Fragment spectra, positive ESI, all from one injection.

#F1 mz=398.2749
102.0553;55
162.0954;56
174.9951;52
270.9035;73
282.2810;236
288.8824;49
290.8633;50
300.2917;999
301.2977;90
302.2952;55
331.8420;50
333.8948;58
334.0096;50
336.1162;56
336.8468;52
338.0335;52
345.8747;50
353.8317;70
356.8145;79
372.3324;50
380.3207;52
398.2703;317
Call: Likely the lipid SPBP 18:0;O3 (C18H40NO6P, [M+H]+). A better scan would help confirm this. Eluted at 769 s.
Peak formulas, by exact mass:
- 398.2703 C18H41NO6P+ precursor
- 300.2917 C18H38NO2+
- 102.0553 C4H8NO2+

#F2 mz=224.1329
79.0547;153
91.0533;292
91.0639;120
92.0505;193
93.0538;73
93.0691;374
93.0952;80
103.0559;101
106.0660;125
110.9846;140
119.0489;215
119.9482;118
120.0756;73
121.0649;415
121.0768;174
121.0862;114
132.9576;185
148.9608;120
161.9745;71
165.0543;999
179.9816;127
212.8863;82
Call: Best ion formula, uncertain: C12H18NO3+. A better scan would help confirm this. Eluted at 770 s.
Peak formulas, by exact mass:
- 165.0543 C9H9O3+
- 121.0862 C5H13O3+
- 121.0649 C8H9O+
- 119.0489 C8H7O+
- 106.0660 C7H8N+
- 103.0559 C8H7+
- 93.0691 C7H9+
- 92.0505 C6H6N+
- 91.0533 C7H7+
- 79.0547 C6H7+

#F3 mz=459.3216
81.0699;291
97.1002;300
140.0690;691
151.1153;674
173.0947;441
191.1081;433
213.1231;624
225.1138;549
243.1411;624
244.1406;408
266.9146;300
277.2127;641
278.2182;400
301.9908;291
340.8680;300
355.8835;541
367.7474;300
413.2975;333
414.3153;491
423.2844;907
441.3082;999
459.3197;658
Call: Neutral losses: H2O to 441.3082. Small ions: 97.1002 C7H13+. Eluted at 771 s.

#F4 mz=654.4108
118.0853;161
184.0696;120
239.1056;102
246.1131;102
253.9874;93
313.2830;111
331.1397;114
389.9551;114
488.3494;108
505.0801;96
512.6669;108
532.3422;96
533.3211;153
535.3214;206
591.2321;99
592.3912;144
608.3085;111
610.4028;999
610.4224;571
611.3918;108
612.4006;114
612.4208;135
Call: Neutral losses: C2H2O to 612.4006. Small ions: 118.0853 C5H12NO2+. Eluted at 783 s.

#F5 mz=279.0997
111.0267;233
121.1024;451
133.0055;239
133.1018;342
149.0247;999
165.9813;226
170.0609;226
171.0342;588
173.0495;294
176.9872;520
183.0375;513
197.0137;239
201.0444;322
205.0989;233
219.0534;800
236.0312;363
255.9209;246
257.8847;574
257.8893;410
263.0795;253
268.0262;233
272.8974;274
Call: Neutral losses: C2H2O3 to 205.0989. Small ions: 133.1018 C10H13+, 121.1024 C9H13+. Eluted at 787 s.

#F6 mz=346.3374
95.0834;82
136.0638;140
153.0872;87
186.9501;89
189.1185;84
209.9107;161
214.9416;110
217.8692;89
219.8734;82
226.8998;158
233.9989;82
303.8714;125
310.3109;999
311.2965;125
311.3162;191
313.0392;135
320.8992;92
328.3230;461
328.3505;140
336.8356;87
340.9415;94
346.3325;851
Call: Ion C20H44NO3+, likely [M+H]+ of C20H43NO3; structure open. A better scan would help confirm this. Eluted at 788 s.
Peak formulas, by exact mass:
- 346.3325 C20H44NO3+ precursor
- 328.3230 C20H42NO2+
- 311.2965 C20H39O2+
- 310.3109 C20H40NO+

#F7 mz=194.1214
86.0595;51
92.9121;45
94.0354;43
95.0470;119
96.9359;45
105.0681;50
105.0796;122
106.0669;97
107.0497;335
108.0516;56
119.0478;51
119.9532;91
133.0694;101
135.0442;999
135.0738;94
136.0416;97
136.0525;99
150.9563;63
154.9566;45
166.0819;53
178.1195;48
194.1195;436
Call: Ion C11H16NO2+, likely [M+H]+ of C11H15NO2; structure open. A better scan would help confirm this. Eluted at 795 s.
Possible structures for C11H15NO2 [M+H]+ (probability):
- pentyl pyridine-4-carboxylate, CCCCCOC(=O)c1ccncc1, p=27%
- none of these, p=73%
Peak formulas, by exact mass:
- 194.1195 C11H16NO2+ precursor
- 135.0442 C8H7O2+
- 119.0478 C8H7O+
- 107.0497 C7H7O+
- 106.0669 C7H8N+
- 105.0681 C8H9+
- 86.0595 C4H8NO+

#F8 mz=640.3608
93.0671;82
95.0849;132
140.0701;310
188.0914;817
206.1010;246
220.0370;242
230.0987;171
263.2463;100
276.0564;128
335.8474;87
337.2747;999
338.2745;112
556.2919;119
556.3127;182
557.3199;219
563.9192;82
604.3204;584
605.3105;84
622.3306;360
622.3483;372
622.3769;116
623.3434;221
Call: Tentative formulas, best first: C35H50N3O8+ (89% of fragment height). Neutral losses: H2O to 622.3483. Eluted at 797 s.

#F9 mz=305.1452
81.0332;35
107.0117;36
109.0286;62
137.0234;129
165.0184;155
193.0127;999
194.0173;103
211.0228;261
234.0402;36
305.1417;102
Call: Ion C17H21O5+, likely [M+H]+ of C17H20O5; structure open. Eluted at 799 s.
Peak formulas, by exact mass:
- 305.1417 C17H21O5+ precursor
- 193.0127 C9H5O5+
- 165.0184 C8H5O4+
- 137.0234 C7H5O3+
- 109.0286 C6H5O2+

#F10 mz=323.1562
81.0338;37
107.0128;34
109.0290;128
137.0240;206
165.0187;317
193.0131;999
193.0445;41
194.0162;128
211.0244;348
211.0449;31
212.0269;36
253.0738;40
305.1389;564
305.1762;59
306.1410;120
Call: Ion C17H23O6+, likely [M+H]+ of C17H22O6; structure open. Eluted at 800 s.
Peak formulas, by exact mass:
- 305.1389 C17H21O5+
- 253.0738 C12H13O6+
- 211.0244 C9H7O6+
- 193.0131 C9H5O5+
- 165.0187 C8H5O4+
- 137.0240 C7H5O3+
- 109.0290 C6H5O2+

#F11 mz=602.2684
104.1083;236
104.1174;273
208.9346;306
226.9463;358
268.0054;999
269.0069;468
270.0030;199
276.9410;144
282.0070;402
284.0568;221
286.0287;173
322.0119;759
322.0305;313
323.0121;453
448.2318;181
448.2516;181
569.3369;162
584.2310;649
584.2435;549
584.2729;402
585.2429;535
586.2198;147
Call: Small ions: 104.1174 C4H14N3+, 104.1083 C5H14NO+. Often a marker: 104.1083 (choline); isomers are possible. Eluted at 806 s.

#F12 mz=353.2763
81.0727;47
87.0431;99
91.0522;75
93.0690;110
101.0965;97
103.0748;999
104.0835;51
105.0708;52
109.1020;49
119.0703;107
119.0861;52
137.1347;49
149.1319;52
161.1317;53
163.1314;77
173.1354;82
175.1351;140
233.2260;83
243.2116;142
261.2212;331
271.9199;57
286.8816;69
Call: Small ions: 163.1314 C8H19O3+, 104.0835 C3H10N3O+, 87.0431 C4H7O2+. Eluted at 807 s.

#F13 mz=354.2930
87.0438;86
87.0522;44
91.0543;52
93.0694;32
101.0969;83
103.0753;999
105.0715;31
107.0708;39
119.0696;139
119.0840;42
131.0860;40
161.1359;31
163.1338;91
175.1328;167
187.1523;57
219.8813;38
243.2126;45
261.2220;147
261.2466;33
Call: Small ions: 119.0696 C5H11O3+, 87.0438 C4H7O2+. Eluted at 808 s.

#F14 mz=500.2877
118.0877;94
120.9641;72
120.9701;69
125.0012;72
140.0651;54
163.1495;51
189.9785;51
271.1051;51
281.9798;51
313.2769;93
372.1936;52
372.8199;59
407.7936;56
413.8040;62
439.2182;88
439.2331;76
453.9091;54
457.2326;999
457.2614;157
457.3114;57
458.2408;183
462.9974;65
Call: Neutral losses: C3H6 to 458.2408. Small ions: 163.1495 C12H19+, 118.0877 C5H12NO2+. Eluted at 811 s.

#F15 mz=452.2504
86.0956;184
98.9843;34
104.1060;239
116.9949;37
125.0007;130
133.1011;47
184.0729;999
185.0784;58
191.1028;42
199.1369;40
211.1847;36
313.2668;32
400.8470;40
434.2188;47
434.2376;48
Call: Small ions: 104.1060 C5H14NO+, 86.0956 C5H12N+. Often a marker: 104.1060 (choline); isomers are possible. Eluted at 814 s.

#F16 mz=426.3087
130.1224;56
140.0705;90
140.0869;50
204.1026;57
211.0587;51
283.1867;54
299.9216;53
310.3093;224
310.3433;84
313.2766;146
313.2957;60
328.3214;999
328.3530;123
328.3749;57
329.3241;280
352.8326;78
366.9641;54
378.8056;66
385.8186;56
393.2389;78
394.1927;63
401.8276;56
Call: Tentative formulas, best first: C24H44NO3S+ (52% of fragment height). Eluted at 816 s.

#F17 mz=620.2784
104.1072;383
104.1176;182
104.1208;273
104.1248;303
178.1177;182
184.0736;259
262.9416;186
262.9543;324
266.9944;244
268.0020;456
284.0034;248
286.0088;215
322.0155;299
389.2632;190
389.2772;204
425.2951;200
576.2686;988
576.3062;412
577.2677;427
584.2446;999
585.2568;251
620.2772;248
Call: Neutral losses: HNCO to 577.2677. Small ions: 104.1176 C4H14N3+, 104.1072 C5H14NO+. Often a marker: 104.1072 (choline); isomers are possible. Eluted at 817 s.

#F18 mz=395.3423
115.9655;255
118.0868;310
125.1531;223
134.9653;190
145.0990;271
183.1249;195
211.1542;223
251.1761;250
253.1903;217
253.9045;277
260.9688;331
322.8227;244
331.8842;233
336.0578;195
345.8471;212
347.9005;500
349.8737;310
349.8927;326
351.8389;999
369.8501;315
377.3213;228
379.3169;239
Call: Small ions: 118.0868 C5H12NO2+. Eluted at 826 s.

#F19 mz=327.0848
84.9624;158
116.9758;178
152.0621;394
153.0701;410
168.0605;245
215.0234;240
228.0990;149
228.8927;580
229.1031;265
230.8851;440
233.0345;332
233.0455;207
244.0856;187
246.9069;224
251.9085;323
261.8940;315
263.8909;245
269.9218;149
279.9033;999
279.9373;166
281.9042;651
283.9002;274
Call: Neutral losses: H3PO4 to 229.1031. Eluted at 829 s.

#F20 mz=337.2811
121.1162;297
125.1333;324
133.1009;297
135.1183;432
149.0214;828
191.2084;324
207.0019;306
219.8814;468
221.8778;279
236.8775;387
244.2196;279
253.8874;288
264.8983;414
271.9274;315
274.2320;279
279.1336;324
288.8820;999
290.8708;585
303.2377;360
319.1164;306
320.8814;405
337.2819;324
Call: Small ions: 135.1183 C10H15+, 125.1333 C9H17+. Eluted at 840 s.

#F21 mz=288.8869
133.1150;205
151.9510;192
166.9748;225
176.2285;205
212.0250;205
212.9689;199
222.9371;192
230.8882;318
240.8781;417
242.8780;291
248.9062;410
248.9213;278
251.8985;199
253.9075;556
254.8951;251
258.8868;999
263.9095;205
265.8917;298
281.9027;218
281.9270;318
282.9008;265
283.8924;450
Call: Neutral losses: H2S to 254.8951, CH2O2 to 242.8780. Eluted at 849 s.

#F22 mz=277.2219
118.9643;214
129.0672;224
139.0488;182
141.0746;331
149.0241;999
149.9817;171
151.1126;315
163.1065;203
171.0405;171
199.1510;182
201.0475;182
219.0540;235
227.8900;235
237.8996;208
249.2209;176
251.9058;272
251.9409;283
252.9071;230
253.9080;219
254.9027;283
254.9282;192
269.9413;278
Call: Small ions: 163.1065 C6H15N2O3+. Eluted at 850 s.
